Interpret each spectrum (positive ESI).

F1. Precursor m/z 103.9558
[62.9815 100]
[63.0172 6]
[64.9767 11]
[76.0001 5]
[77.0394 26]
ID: Reads as inorganic or metal-containing ion. Estimated probability 0.80. Eluted at 16.6 min.

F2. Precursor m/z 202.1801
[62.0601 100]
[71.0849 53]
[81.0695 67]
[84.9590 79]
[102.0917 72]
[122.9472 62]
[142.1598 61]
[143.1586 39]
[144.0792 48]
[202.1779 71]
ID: Mass differences fit C2H4O2 to 142.1598. Small ions: 142.1598 C9H20N+, 102.0917 C5H12NO+, 71.0849 C5H11+, 62.0601 C2H8NO+. Formula: undetermined. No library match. Eluted at 16.3 min.

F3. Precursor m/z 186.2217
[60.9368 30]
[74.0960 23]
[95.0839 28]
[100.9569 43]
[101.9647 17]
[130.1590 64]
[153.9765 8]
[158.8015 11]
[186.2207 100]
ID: Composition C12H28N+; not identified further. Eluted at 16.5 min.

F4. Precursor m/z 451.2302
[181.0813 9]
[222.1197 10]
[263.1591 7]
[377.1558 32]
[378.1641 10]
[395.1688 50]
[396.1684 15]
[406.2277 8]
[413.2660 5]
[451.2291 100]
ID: Ion formula probably C22H36NaO8+. A better scan would help confirm this. Estimated probability 0.73. Eluted at 16.4 min.
Fragment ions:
m/z 377.1558 C18H26NaO7+ (C4H10O lost)
m/z 378.1641 C18H27NaO7+•
m/z 395.1688 C18H28NaO8+ (C4H8 lost)
m/z 451.2291 C22H36NaO8+ (precursor)

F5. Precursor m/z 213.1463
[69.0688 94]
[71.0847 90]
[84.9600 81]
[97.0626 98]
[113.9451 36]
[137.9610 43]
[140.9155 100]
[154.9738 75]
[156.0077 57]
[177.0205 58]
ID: Small ions: 71.0847 C5H11+. Formula: undetermined. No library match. Eluted at 16.1 min.

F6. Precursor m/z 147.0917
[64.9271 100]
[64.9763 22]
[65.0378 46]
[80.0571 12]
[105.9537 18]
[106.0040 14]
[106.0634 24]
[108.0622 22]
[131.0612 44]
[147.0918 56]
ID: C9H11N2+; most likely C9H10N2 as [M+H]+. No structure assigned. Some main peaks are unassigned, so the spectrum may be mixed. Eluted at 16.1 min.

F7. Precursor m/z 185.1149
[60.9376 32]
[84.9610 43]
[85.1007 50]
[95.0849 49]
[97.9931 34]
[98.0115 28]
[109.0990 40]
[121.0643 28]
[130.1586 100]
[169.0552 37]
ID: Small ions: 95.0849 C7H11+, 85.1007 C6H13+. Formula: undetermined. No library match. Eluted at 16.1 min.

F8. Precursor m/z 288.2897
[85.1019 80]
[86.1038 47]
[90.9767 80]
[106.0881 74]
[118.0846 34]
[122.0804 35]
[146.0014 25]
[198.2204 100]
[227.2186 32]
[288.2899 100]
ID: Composition C17H38NO2+; not identified further. Some main peaks are unassigned, so the spectrum may be mixed. Eluted at 16.4 min.

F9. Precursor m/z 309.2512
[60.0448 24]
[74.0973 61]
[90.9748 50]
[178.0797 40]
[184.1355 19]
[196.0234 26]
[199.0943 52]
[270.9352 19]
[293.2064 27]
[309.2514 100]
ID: Ion formula probably C16H34N2NaO2+. This ion alone may not settle the call. Eluted at 16.4 min.

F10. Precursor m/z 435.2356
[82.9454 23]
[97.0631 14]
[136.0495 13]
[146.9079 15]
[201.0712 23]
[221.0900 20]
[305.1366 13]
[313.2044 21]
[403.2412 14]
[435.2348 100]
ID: Ion formula probably C22H36NaO7+. A better scan would help confirm this. Eluted at 16.1 min.

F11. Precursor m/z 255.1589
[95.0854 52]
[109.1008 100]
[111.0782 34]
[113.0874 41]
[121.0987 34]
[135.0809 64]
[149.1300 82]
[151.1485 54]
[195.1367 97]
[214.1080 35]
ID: Composition C14H23O4+; not identified further. Eluted at 16.4 min.

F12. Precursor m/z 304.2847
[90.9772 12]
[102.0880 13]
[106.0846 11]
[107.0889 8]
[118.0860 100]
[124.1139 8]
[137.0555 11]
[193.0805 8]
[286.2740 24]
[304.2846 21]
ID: C17H38NO3+; most likely C17H37NO3 as [M+H]+. No structure assigned. Estimated probability 0.72. Eluted at 16.1 min.
Fragment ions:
m/z 118.0860 C5H12NO2+
m/z 286.2740 C17H36NO2+ (H2O lost)
m/z 304.2846 C17H38NO3+ (precursor)

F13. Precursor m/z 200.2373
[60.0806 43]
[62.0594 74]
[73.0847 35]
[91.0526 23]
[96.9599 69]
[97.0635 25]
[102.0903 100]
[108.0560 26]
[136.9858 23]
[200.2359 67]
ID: Ion formula probably C13H30N+. Some main peaks are unassigned, so the spectrum may be mixed. Eluted at 16.0 min.

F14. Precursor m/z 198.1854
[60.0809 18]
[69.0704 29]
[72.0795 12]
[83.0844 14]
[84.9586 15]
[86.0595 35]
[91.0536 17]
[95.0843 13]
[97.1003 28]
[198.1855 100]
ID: C12H24NO+; most likely C12H23NO as [M+H]+. No structure assigned. Estimated probability 0.81. Eluted at 16.2 min.
Fragment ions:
m/z 60.0809 C3H10N+
m/z 69.0704 C5H9+
m/z 86.0595 C4H8NO+
m/z 91.0536 C7H7+
m/z 97.1003 C7H13+
m/z 198.1855 C12H24NO+ (precursor)
Chance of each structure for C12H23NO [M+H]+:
0.34 Azacyclotridecan-2-one, O=C1CCCCCCCCCCCN1
0.05 N-Octyl-2-pyrrolidone, CCCCCCCCN1CCCC1=O
0.61 other

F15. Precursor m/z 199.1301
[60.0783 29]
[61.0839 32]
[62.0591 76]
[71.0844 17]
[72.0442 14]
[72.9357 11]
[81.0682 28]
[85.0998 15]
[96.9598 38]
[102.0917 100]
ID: Small ions: 62.0591 C2H8NO+. Formula: undetermined. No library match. Eluted at 16.1 min.

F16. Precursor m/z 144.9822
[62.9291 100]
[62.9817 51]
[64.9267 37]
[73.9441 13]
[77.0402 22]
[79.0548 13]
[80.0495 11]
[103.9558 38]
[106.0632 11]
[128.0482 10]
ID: Reads as inorganic or metal-containing ion. Estimated probability 0.80. Eluted at 16.0 min.

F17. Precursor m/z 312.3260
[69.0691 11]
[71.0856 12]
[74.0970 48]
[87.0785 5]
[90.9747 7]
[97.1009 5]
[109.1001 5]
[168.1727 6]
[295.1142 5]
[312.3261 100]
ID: C20H42NO+; most likely C20H41NO as [M+H]+. No structure assigned. Estimated probability 0.89. Eluted at 16.5 min.
Fragment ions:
m/z 69.0691 C5H9+
m/z 71.0856 C5H11+
m/z 74.0970 C4H12N+
m/z 97.1009 C7H13+
m/z 312.3261 C20H42NO+ (precursor)
Chance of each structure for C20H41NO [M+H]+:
0.27 N,N-diethylhexadecanamide, CCCCCCCCCCCCCCCC(=O)N(CC)CC
0.73 other

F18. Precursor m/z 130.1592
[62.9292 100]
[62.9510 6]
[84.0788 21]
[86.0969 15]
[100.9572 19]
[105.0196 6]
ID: Ion formula probably C8H20N+. Some main peaks are unassigned, so the spectrum may be mixed. Eluted at 16.3 min.

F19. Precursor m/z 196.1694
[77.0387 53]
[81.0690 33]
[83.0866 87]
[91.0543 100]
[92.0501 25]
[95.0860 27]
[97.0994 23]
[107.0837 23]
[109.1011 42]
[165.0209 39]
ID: C12H22NO+; most likely C12H21NO as [M+H]+. No structure assigned. Estimated probability 0.72. Eluted at 16.4 min.
Fragment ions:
m/z 77.0387 C6H5+
m/z 81.0690 C6H9+
m/z 91.0543 C7H7+
m/z 92.0501 C6H6N+
m/z 95.0860 C7H11+
m/z 109.1011 C8H13+ (C4H9NO lost)

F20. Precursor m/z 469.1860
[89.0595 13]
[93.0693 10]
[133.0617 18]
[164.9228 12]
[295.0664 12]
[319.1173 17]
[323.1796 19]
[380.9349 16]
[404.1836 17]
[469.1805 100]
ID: Ion formula probably C24H30NaO8+. A better scan would help confirm this. Eluted at 16.4 min.

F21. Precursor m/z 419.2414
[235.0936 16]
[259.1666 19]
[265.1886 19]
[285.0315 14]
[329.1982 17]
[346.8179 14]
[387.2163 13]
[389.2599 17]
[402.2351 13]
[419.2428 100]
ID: Mass differences fit CH4O to 387.2163. Formula: undetermined. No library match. Eluted at 16.4 min.

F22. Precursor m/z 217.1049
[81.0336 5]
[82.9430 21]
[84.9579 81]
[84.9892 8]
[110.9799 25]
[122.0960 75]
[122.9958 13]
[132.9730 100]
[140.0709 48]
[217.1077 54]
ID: Small ions: 140.0709 C7H10NO2+, 122.0960 C8H12N+. Formula: undetermined. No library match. Eluted at 16.2 min.

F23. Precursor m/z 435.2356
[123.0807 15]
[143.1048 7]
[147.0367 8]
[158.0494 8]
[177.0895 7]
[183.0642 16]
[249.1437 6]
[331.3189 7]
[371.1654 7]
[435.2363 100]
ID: Ion formula probably C22H36NaO7+. Eluted at 16.6 min.

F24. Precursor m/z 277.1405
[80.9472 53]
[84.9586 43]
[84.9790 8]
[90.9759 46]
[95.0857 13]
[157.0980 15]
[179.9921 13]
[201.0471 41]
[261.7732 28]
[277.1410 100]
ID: Composition C14H22NaO4+; not identified further. This ion alone may not settle the call. Some main peaks are unassigned, so the spectrum may be mixed. Eluted at 16.3 min.

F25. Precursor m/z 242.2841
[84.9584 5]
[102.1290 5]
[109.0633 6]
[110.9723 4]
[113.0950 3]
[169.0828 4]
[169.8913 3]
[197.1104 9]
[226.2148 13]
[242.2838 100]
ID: Composition C16H36N+; not identified further. Eluted at 16.5 min.

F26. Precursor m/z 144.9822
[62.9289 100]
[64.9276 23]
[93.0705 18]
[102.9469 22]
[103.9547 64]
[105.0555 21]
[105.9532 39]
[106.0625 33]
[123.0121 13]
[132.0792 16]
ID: Reads as inorganic or metal-containing ion. A better scan would help confirm this. Estimated probability 0.76. Eluted at 16.5 min.

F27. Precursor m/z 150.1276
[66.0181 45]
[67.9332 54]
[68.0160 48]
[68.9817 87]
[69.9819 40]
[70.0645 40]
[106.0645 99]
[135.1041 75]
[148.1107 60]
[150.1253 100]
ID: Small ions: 106.0645 C7H8N+, 70.0645 C4H8N+. Often a marker: 70.0645 (proline immonium); isomers are possible. Formula: undetermined. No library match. Eluted at 16.4 min.

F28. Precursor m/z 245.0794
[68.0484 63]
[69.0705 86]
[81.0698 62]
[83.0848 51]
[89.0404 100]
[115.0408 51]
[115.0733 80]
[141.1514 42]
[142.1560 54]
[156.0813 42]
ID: Small ions: 83.0848 C6H11+, 81.0698 C6H9+, 69.0705 C5H9+. Formula: undetermined. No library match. Eluted at 16.2 min.

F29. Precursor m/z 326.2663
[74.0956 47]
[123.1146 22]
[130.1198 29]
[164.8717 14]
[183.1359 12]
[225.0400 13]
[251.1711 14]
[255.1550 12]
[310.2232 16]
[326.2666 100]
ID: Composition C17H37NNaO3+; not identified further. This ion alone may not settle the call. Eluted at 16.1 min.

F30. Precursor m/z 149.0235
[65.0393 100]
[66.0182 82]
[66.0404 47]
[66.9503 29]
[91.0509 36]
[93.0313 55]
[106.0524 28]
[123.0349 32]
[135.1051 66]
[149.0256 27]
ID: Composition C8H5O3+; not identified further. Some main peaks are unassigned, so the spectrum may be mixed. Eluted at 16.2 min.

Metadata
Sample origin: Homo sapiens
Instrument: 6540 Q-TOF LC/MS
Preparation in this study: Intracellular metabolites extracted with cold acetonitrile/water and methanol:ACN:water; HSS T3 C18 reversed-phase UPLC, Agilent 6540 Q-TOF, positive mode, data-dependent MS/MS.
Sample metadata: material: MAIT cells (CD161+ TCR Va7.2+), intracellular extract; time: 16 h; treatment: anti-CD3/CD28 antibodies
Title: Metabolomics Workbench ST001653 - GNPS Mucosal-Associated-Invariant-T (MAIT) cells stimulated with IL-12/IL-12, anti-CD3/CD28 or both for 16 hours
